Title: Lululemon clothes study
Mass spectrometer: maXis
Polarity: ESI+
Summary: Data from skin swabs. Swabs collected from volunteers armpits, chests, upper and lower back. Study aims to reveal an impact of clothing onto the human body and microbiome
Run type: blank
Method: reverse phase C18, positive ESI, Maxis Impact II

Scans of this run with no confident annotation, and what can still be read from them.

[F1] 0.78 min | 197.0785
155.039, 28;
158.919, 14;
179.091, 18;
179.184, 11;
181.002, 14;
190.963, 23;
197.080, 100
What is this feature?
The ion is C8H14NaO4+. This scan alone may not settle the call.

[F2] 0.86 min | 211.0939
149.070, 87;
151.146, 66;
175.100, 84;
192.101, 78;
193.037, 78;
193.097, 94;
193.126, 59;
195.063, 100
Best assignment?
Ion formula probably C11H15O4+. This scan alone may not settle the call. Some main peaks are unassigned, so the spectrum may be mixed.

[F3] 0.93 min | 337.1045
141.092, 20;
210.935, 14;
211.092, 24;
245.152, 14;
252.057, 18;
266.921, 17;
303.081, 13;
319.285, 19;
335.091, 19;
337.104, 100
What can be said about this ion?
Ion formula probably C18H18NaO5+. Another ion of the same compound would help confirm this.

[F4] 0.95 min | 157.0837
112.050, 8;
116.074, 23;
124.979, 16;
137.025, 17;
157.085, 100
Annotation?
Ion formula probably C6H14NaO3+. This scan alone may not settle the call.

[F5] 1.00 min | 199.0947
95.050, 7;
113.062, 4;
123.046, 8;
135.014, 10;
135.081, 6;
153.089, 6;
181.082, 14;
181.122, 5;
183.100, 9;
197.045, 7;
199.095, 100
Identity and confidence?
Ion formula probably C10H15O4+. This scan alone may not settle the call.

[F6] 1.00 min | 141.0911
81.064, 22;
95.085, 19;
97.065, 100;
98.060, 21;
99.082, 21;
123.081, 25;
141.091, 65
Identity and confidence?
Ion formula probably C8H13O2+.
Fragment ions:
  m/z 141.091 precursor
  m/z 123.081 C8H11O+ (H2O lost)
  m/z 99.082 C6H11O+ (C2H2O lost)
  m/z 97.065 C6H9O+ (C2H4O lost)
  m/z 95.085 C7H11+ (CH2O2 lost)
Candidates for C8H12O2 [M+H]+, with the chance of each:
  2-[(1S)-1-methyl-3-oxocyclopentyl]acetaldehyde, CC1(CC=O)CCC(=O)C1: 9%
  CCCC=CC(=O)CC=O (in silico): 5%
  2-(1-methyl-2-oxocyclopentyl)acetaldehyde, CC1(CC=O)CCCC1=O: 5%
  3,4-dimethyl-5-oxohex-3-enal, CC(=O)C(C)=C(C)CC=O: 3%
  none of these: 78%

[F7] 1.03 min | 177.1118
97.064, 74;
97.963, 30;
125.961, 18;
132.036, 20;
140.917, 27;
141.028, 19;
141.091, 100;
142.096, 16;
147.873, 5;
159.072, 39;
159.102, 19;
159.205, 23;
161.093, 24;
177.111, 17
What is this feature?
C8H17O4+; most likely C8H16O4 as [M+H]+. No structure assigned.

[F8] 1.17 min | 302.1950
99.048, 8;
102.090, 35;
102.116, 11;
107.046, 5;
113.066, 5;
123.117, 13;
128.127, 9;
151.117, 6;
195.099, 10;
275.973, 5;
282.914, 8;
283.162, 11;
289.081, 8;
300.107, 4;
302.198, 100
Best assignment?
The ion is C15H28NO5+. This scan alone may not settle the call.
